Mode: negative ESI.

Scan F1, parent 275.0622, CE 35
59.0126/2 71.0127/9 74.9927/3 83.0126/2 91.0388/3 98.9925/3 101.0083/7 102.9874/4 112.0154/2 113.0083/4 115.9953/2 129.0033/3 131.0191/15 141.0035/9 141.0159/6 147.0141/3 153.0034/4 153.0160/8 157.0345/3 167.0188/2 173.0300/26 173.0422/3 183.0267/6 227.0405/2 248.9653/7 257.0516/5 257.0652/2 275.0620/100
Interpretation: Precursor loses C6H10O4 to 129.0033, C6H10O5 to 113.0083. By mass alone: 91.0388 C3H7O3-, 83.0126 C4H3O2-, 71.0127 C3H3O2-. Formula: undetermined. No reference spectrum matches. RT 10.2 min.

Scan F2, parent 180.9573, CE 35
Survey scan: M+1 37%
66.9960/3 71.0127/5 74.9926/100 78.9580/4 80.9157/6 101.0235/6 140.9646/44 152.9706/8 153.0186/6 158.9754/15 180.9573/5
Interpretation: Formula: undetermined. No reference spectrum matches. RT 10.3 min.

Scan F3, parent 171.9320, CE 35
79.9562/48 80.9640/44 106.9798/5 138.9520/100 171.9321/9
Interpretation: Reads as inorganic or metal-containing ion. Confidence 0.65. RT 10.3 min.

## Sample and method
Acquired on: Q Exactive
Material: standard mix of compounds in water
Run type: standard
Method: HILIC negative mode DDA
This injection: chromatography: HILIC; SeQuant ZIC- pHILIC (150 x 2.1mm,5um); sample source: Standards
Title: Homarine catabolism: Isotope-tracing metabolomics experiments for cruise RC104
